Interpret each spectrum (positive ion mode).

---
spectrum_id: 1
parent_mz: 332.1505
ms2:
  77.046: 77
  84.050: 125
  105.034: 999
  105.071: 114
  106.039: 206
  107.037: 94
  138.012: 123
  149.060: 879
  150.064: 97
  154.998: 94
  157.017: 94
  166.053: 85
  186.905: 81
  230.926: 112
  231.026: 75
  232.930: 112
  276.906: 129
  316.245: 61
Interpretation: Tentative composition C18H22NO5+. A better scan would help confirm this. (p = 0.82). Retention 1.7 min.

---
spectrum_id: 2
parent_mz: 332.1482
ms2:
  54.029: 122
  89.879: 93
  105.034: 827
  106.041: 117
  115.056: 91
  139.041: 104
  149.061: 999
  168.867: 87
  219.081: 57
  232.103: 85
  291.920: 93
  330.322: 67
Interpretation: Fragment formulas: 149.061 C9H9O2+, 105.034 C7H5O+. Likely Diethylene glycol dibenzoate, O=C(OCCOCCOC(=O)c1ccccc1)c1ccccc1 or a close isomer (C18H18O5, [M+NH4]+). (p = 0.89). Retention 2.0 min.
Possible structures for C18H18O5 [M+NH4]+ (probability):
Diethylene glycol dibenzoate, O=C(OCCOCCOC(=O)c1ccccc1)c1ccccc1 0.47
none of these 0.53

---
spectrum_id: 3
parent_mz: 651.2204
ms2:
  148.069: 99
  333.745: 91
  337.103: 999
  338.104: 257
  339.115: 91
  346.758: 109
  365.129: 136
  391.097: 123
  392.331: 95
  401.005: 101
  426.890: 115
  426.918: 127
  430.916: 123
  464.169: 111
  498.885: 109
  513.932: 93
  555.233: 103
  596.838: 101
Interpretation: Tentative composition C36H36NaO10+. Another ion of the same compound would help confirm this. (p = 0.73). Retention 2.6 min.

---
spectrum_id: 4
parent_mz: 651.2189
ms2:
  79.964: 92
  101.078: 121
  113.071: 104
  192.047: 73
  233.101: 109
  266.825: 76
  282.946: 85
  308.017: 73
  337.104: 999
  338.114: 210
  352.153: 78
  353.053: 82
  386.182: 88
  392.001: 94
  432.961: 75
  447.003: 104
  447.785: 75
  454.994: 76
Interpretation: Tentative composition C36H36NaO10+. (p = 0.57). Retention 2.6 min.

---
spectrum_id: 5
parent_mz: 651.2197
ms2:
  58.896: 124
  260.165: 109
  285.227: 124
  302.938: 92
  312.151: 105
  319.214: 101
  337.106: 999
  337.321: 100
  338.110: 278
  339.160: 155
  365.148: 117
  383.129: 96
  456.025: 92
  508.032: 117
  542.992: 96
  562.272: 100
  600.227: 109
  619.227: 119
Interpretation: [2M+Na]+ of C18H18O5, probably Diethylene glycol dibenzoate, O=C(OCCOCCOC(=O)c1ccccc1)c1ccccc1. Another ion of the same compound would help confirm this. (p = 0.79). Retention 4.1 min.

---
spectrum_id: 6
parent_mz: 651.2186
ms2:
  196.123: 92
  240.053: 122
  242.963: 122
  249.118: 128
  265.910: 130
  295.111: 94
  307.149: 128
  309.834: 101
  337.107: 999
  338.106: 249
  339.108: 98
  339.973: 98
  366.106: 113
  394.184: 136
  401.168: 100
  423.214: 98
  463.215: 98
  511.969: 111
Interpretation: Tentatively Diethylene glycol dibenzoate, O=C(OCCOCCOC(=O)c1ccccc1)c1ccccc1 (C18H18O5, [2M+Na]+). Another ion of the same compound would help confirm this. (p = 0.51). Retention 4.1 min.

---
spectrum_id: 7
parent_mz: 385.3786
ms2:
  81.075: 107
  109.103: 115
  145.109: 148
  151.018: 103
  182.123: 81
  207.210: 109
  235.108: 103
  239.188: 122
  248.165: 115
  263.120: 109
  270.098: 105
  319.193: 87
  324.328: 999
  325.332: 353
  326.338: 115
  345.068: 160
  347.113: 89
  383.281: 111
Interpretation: Tentative composition C23H49N2O2+. (p = 0.59). Retention 6.5 min.
Possible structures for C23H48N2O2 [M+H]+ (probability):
N,N-dimethyl-3-(octadecanoylamino)propan-1-amine oxide, CCCCCCCCCCCCCCCCCC(=O)NCCC[N+](C)(C)[O-] 0.15
none of these 0.85

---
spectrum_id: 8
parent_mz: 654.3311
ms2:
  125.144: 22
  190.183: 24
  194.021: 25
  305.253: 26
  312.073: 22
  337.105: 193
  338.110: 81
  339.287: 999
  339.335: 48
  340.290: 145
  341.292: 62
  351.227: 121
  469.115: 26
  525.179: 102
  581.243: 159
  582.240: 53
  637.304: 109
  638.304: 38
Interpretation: Losses from the precursor: NH3 to 637.304. Tentative composition C33H54NO8P2+. This spectrum alone may not be enough to confirm it. (p = 0.52). Retention 8.0 min.
Possible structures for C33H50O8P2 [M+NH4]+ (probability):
CC(C)(C)c1ccc(OP2(=O)OCC3(CO2)COP(=O)(Oc2ccc(C(C)(C)C)cc2C(C)(C)C)OC3)c(C(C)(C)C)c1 0.25
none of these 0.75

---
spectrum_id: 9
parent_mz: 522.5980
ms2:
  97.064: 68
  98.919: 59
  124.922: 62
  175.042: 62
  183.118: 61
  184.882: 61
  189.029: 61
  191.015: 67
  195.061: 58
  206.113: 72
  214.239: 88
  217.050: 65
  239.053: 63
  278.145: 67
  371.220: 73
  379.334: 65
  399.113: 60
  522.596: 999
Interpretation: Tentative composition C36H76N+. Retention 10.3 min.

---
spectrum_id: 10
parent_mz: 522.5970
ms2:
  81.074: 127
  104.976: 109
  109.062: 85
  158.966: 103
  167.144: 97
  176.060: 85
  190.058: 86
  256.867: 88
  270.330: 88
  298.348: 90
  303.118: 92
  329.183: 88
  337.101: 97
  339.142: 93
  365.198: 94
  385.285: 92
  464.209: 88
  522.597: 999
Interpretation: Tentative composition C36H76N+. Retention 10.8 min.

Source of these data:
Organism or sample type: Porites
Acquired on: maXis
Study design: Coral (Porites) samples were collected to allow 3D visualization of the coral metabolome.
Material: coral tissue
Dataset: 3D Coral Metabolomics
